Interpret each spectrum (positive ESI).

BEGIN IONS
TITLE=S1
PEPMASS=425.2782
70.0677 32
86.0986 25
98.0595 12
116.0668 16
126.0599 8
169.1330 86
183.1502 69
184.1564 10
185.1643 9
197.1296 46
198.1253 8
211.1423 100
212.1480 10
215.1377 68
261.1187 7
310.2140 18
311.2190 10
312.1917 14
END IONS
C21H37N4O5+; most likely C21H36N4O5 as [M+H]+. No structure assigned. A better scan would help confirm this. It comes off at 2.5 min.
Possible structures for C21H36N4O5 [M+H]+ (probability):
- CC(C)CC(N)C(=O)N1CCCC1C(=O)NC(C(=O)N1CCCC1C(=O)O)C(C)C (in silico), p=0.12
- CCC(C)C(N)C(=O)N1CCCC1C(=O)NC(C(=O)N1CCCC1C(=O)O)C(C)C (in silico), p=0.04
- none of these, p=0.84

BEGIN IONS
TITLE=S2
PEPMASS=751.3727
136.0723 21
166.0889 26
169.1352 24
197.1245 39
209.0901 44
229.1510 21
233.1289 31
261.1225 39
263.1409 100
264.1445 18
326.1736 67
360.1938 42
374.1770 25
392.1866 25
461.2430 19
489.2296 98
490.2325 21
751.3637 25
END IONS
Likely CC(C)C(NC(=O)C1CCCN1C(=O)C(N)Cc1ccc(O)cc1)C(=O)NC(CCC(=O)O)C(=O)N1CCCC1C(=O)NC(Cc1ccccc1)C(=O)O or a close isomer (C38H50N6O10, [M+H]+). Likely class: Carboxylic acids and derivatives. It comes off at 2.8 min.
Possible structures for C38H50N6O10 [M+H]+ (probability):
- CC(C)C(NC(=O)C1CCCN1C(=O)C(N)Cc1ccc(O)cc1)C(=O)NC(CCC(=O)O)C(=O)N1CCCC1C(=O)NC(Cc1ccccc1)C(=O)O, p=0.76
- none of these, p=0.24

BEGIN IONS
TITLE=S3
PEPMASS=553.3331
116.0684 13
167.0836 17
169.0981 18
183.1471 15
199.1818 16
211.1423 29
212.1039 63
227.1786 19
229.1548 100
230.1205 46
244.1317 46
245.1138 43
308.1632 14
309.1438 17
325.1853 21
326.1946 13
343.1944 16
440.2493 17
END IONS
C26H45N6O7+; most likely C26H44N6O7 as [M+H]+. No structure assigned. A better scan would help confirm this. It comes off at 2.4 min.
Possible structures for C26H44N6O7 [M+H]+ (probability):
- CC(C)CC(N)C(=O)N1CCCC1C(=O)NC(C(=O)N1CCCC1C(=O)NC(CCC(N)=O)C(=O)O)C(C)C, p=0.30
- CCC(C)C(N)C(=O)N1CCCC1C(=O)NC(C(=O)N1CCCC1C(=O)NC(CCC(N)=O)C(=O)O)C(C)C (in silico), p=0.06
- none of these, p=0.64

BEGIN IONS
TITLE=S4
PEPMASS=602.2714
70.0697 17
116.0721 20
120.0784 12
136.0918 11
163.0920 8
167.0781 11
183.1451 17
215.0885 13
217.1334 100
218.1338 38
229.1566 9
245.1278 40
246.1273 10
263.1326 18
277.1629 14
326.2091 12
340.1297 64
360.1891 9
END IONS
C29H40N5O7S+; most likely C29H39N5O7S as [M+H]+. No structure assigned. A better scan would help confirm this. It comes off at 3.0 min.
Possible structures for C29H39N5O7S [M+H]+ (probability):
- CSCCC(NC(=O)C1CCC(=O)N1)C(=O)N1CCCC1C(=O)NC(Cc1ccccc1)C(=O)N1CCCC1C(=O)O (in silico), p=0.16
- none of these, p=0.84

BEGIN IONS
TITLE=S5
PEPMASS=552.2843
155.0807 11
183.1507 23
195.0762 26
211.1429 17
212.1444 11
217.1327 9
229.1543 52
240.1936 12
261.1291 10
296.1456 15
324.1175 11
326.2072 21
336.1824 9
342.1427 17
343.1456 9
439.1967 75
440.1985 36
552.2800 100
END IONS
Tentative composition C27H39N5NaO6+. Another ion of the same compound would help confirm this. It comes off at 2.9 min.

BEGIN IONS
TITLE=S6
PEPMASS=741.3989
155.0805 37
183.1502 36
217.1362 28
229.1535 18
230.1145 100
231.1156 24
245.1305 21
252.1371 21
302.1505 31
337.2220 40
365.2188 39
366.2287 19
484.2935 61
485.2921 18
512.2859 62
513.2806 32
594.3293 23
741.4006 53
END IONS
[M+H]+ of C36H52N8O9; a weak lead is CCC(C)C(NC(=O)C1CCCN1C(=O)CNC(=O)C1CCCN1C(=O)C(N)Cc1ccccc1)C(=O)N1CCCC1C(=O)NC(CC(N)=O)C(=O)O or something close to it. It comes off at 2.6 min.
Possible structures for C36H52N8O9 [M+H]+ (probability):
- CCC(C)C(NC(=O)C1CCCN1C(=O)CNC(=O)C1CCCN1C(=O)C(N)Cc1ccccc1)C(=O)N1CCCC1C(=O)NC(CC(N)=O)C(=O)O, p=0.62
- CC(C)CC(NC(=O)C1CCCN1C(=O)CNC(=O)C1CCCN1C(=O)C(N)Cc1ccccc1)C(=O)N1CCCC1C(=O)NC(CC(N)=O)C(=O)O (in silico), p=0.03
- none of these, p=0.35

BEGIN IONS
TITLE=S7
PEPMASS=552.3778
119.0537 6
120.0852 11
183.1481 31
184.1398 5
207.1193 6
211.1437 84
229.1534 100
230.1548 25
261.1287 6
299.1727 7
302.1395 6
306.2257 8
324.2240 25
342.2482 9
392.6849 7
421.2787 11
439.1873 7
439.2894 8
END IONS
C28H50N5O6+; most likely C28H49N5O6 as [M+H]+. No structure assigned. It comes off at 3.1 min.
Possible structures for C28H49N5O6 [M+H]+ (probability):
- CC(C)CC(N)C(=O)N1CCCC1C(=O)NC(CC(C)C)C(=O)N1CCCC1C(=O)NC(CC(C)C)C(=O)O, p=0.15
- CCC(C)C(N)C(=O)N1CCCC1C(=O)NC(C(=O)N1CCCC1C(=O)NC(C(=O)O)C(C)CC)C(C)CC (in silico), p=0.03
- none of these, p=0.82

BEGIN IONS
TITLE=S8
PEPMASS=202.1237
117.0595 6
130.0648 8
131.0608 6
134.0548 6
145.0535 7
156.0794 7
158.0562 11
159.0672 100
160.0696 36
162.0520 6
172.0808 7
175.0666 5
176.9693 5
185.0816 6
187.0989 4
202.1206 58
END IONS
Main product ions: 156.0794 C11H10N+, 130.0648 C9H8N+. [M+H]+ of C13H15NO, probably 2-butyl-1H-quinolin-4-one, CCCCc1cc(=O)c2ccccc2[nH]1. Likely class: Quinolines and derivatives. It comes off at 2.9 min.
Possible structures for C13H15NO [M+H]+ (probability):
- 2-butyl-1H-quinolin-4-one, CCCCc1cc(=O)c2ccccc2[nH]1, p=0.73
- 2-(2-methylpropyl)-1H-quinolin-4-one, CC(C)Cc1cc(=O)c2ccccc2[nH]1, p=0.03
- none of these, p=0.24

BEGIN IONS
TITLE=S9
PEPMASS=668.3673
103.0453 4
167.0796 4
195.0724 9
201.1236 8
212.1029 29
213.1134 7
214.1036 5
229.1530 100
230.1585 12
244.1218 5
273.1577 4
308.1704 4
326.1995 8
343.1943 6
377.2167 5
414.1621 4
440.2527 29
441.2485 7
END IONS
C30H50N7O10+; most likely C30H49N7O10 as [M+H]+. No structure assigned. A better scan would help confirm this. It comes off at 2.6 min.

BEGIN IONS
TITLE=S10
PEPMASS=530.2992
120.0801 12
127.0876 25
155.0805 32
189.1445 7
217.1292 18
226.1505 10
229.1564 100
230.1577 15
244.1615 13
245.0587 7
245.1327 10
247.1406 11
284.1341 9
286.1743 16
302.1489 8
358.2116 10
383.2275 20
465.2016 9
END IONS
C27H40N5O6+; most likely C27H39N5O6 as [M+H]+. No structure assigned. A better scan would help confirm this. It comes off at 2.6 min.
Possible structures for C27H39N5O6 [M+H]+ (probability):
- CCC(C)C(NC(=O)C1CCCN1C(=O)CNC(=O)C1CCCN1C(=O)C(N)Cc1ccccc1)C(=O)O, p=0.26
- CC(C)CC(NC(=O)C1CCCN1C(=O)CNC(=O)C1CCCN1C(=O)C(N)Cc1ccccc1)C(=O)O (in silico), p=0.06
- CCC(C)C(NC(=O)C1CCCN1C(=O)C(Cc1ccccc1)NC(=O)C1CCCN1C(=O)CN)C(=O)O, p=0.03
- none of these, p=0.65

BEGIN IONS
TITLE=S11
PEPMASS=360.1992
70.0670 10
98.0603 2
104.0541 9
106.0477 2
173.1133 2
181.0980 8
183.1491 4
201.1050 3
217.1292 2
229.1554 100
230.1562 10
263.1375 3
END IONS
Tentative composition C16H30N3O4S+. A better scan would help confirm this. It comes off at 2.4 min.
Possible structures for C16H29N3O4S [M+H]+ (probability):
- Met-Pro-Ile, CCC(C)C(NC(=O)C1CCCN1C(=O)C(N)CCSC)C(=O)O, p=0.21
- Met-Pro-Leu, CSCCC(N)C(=O)N1CCCC1C(=O)NC(CC(C)C)C(=O)O, p=0.06
- CSCCC(N)C(=O)N1CCC(C(=O)NC(C(=O)O)C(C)C)CC1, p=0.03
- none of these, p=0.70

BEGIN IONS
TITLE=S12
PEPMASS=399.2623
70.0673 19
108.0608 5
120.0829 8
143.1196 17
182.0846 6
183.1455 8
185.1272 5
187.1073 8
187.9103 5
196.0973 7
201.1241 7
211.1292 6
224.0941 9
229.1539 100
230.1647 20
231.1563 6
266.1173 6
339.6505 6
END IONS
Main product ions: 229.1539 C11H21N2O3+, 224.0941 C11H14NO4+, 143.1196 C7H15N2O+. Tentative composition C19H35N4O5+. It comes off at 2.4 min.
Possible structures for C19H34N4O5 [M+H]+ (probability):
- CCC(C)C(NC(=O)C1CCCN1C(=O)C(NC(=O)C(C)N)C(C)C)C(=O)O, p=0.19
- none of these, p=0.81

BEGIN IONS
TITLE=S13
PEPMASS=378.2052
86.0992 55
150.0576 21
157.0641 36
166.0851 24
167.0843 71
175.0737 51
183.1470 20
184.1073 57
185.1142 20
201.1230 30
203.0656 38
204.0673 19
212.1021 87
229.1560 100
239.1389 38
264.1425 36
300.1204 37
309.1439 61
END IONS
Tentative composition C19H28N3O5+. A better scan would help confirm this. It comes off at 2.6 min.

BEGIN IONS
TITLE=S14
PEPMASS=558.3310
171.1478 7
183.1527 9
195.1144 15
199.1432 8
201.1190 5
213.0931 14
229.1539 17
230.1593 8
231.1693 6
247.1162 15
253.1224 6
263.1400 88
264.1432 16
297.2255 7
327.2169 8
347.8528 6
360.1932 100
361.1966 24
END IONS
Likely CC(C)C(N)C(=O)NC(C(=O)N1CCCC1C(=O)N1CCCC1C(=O)NC(Cc1ccccc1)C(=O)O)C(C)C or a close isomer (C29H43N5O6, [M+H]+). Likely class: Polypeptides. A better scan would help confirm this. It comes off at 2.7 min.
Possible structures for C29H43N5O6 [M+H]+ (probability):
- CC(C)C(N)C(=O)NC(C(=O)N1CCCC1C(=O)N1CCCC1C(=O)NC(Cc1ccccc1)C(=O)O)C(C)C, p=0.74
- none of these, p=0.26

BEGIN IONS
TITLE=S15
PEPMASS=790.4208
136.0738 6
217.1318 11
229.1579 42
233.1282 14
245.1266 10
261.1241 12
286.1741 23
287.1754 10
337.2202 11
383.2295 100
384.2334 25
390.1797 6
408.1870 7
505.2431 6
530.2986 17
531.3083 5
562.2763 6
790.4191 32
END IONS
Fragment formulas: 261.1241 C14H17N2O3+, 233.1282 C13H17N2O2+, 229.1579 C16H21O+. [M+H]+ of C41H55N7O9; a weak lead is CCC(C)C(NC(=O)C1CCCN1C(=O)CNC(=O)C1CCCN1C(=O)C(Cc1ccccc1)NC(=O)C1CCCN1C(=O)C(N)Cc1ccc(O)cc1)C(=O)O or something close to it. It comes off at 3.0 min.
Possible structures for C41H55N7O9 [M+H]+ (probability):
- CCC(C)C(NC(=O)C1CCCN1C(=O)CNC(=O)C1CCCN1C(=O)C(Cc1ccccc1)NC(=O)C1CCCN1C(=O)C(N)Cc1ccc(O)cc1)C(=O)O, p=0.68
- none of these, p=0.32

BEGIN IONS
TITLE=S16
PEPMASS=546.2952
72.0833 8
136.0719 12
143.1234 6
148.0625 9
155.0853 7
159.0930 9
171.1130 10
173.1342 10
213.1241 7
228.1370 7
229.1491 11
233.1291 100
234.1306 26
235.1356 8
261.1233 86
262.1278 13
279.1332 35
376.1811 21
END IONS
[M+H]+ of C27H39N5O7; a weak lead is CC(N)C(=O)NC(C(=O)N1CCCC1C(=O)NC(Cc1ccc(O)cc1)C(=O)N1CCCC1C(=O)O)C(C)C or something close to it. Likely class: Polypeptides. It comes off at 2.4 min.
Possible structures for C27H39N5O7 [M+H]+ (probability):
- CC(N)C(=O)NC(C(=O)N1CCCC1C(=O)NC(Cc1ccc(O)cc1)C(=O)N1CCCC1C(=O)O)C(C)C, p=0.59
- none of these, p=0.41

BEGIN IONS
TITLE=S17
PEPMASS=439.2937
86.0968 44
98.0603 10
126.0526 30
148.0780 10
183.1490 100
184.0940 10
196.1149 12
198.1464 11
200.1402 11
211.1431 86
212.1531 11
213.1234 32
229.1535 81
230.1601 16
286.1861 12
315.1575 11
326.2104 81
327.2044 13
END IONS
C22H39N4O5+; most likely C22H38N4O5 as [M+H]+. No structure assigned. Likely class: Polypeptides. A better scan would help confirm this. It comes off at 2.4 min.
Possible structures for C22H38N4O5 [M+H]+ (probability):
- CCC(C)C(N)C(=O)N1CCCC1C(=O)NC(CC(C)C)C(=O)N1CCCC1C(=O)O (in silico), p=0.06
- CC(C)CC(N)C(=O)N1CCCC1C(=O)NC(CC(C)C)C(=O)N1CCCC1C(=O)O (in silico), p=0.06
- CCC(C)C(NC(=O)C1CCCN1C(=O)C(N)CC(C)C)C(=O)N1CCCC1C(=O)O (in silico), p=0.04
- none of these, p=0.84

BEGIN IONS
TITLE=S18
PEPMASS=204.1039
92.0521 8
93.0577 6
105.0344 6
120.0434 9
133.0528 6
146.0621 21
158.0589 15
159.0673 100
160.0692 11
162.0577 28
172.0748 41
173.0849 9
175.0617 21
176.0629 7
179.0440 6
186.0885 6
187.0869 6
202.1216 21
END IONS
Probably not a sample metabolite as such: calcium adduct ion, CaC9H19NNa+. It comes off at 2.8 min.

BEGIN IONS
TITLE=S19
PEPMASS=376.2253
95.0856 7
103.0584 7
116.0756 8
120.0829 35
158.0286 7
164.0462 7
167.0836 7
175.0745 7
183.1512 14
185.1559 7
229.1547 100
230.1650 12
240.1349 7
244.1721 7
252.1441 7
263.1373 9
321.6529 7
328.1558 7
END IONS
Tentative composition C20H30N3O4+. It comes off at 2.7 min.
Possible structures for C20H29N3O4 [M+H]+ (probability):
- Phe-Pro-Ile, CCC(C)C(NC(=O)C1CCCN1C(=O)C(N)Cc1ccccc1)C(=O)O, p=0.32
- CC(C)C(NC(=O)C1CCN(C(=O)C(N)Cc2ccccc2)CC1)C(=O)O, p=0.11
- none of these, p=0.57

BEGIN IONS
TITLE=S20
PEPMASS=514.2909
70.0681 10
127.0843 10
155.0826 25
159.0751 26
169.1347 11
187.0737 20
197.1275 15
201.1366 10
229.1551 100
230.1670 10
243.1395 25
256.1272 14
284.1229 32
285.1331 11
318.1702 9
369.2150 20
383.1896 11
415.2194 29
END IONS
C23H40N5O8+; most likely C23H39N5O8 as [M+H]+. No structure assigned. A better scan would help confirm this. It comes off at 2.4 min.

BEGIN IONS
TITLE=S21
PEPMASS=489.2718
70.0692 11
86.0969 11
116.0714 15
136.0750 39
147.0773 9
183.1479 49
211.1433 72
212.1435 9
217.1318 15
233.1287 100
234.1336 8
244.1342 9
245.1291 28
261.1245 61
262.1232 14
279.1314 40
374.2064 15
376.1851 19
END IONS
C25H37N4O6+; most likely C25H36N4O6 as [M+H]+. No structure assigned. A better scan would help confirm this. It comes off at 2.5 min.
Possible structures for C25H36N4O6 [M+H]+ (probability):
- CC(C)CC(N)C(=O)N1CCCC1C(=O)NC(Cc1ccc(O)cc1)C(=O)N1CCCC1C(=O)O, p=0.24
- CCC(C)C(N)C(=O)N1CCCC1C(=O)NC(Cc1ccc(O)cc1)C(=O)N1CCCC1C(=O)O (in silico), p=0.04
- none of these, p=0.72

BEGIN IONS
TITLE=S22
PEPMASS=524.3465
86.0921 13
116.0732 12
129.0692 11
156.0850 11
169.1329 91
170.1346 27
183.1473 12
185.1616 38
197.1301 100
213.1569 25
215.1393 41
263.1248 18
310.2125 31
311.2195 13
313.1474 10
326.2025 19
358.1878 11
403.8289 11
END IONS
[M+H]+ of C26H45N5O6; a weak lead is CC(C)CC(NC(=O)C(N)C(C)C)C(=O)N1CCCC1C(=O)NC(C(=O)N1CCCC1C(=O)O)C(C)C or something close to it. Likely class: Polypeptides. A better scan would help confirm this. It comes off at 2.7 min.
Possible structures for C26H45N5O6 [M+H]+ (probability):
- CC(C)CC(NC(=O)C(N)C(C)C)C(=O)N1CCCC1C(=O)NC(C(=O)N1CCCC1C(=O)O)C(C)C, p=0.54
- CCC(C)C(NC(=O)C(N)C(C)C)C(=O)N1CCCC1C(=O)NC(C(=O)N1CCCC1C(=O)O)C(C)C (in silico), p=0.03
- none of these, p=0.43

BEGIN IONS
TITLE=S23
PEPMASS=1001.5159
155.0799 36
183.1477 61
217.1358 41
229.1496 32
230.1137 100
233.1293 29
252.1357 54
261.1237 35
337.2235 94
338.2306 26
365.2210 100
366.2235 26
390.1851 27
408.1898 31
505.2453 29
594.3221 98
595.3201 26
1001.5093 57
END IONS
[M+H]+ of C50H68N10O12; a weak lead is CCC(C)C(NC(=O)C1CCCN1C(=O)CNC(=O)C1CCCN1C(=O)C(Cc1ccccc1)NC(=O)C1CCCN1C(=O)C(N)Cc1ccc(O)cc1)C(=O)N1CCCC1C(=O)NC(CC(N)=O)C(=O)O or something close to it. It comes off at 2.9 min.
Possible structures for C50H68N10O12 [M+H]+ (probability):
- CCC(C)C(NC(=O)C1CCCN1C(=O)CNC(=O)C1CCCN1C(=O)C(Cc1ccccc1)NC(=O)C1CCCN1C(=O)C(N)Cc1ccc(O)cc1)C(=O)N1CCCC1C(=O)NC(CC(N)=O)C(=O)O, p=0.38
- none of these, p=0.62

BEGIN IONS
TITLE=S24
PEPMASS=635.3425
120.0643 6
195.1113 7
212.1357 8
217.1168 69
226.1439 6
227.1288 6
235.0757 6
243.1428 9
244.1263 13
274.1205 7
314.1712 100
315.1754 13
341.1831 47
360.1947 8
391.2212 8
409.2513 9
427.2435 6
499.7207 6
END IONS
Tentative composition C30H47N6O9+. A better scan would help confirm this. It comes off at 2.4 min.

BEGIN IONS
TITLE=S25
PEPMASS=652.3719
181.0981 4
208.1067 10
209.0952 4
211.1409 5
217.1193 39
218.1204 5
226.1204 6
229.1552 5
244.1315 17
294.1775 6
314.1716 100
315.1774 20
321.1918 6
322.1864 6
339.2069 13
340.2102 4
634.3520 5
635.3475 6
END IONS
C30H50N7O9+; most likely C30H49N7O9 as [M+H]+. No structure assigned. Likely class: Polypeptides. It comes off at 2.4 min.
Possible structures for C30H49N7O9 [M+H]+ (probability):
- CC(C)CC(NC(=O)C1CCCN1C(=O)C(N)CCC(N)=O)C(=O)N1CCCC1C(=O)N1CCCC1C(=O)NC(C(=O)O)C(C)O (in silico), p=0.13
- none of these, p=0.87

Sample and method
Organism: Pseudomonas aeruginosa
Instrument: microTOF LC
Preparation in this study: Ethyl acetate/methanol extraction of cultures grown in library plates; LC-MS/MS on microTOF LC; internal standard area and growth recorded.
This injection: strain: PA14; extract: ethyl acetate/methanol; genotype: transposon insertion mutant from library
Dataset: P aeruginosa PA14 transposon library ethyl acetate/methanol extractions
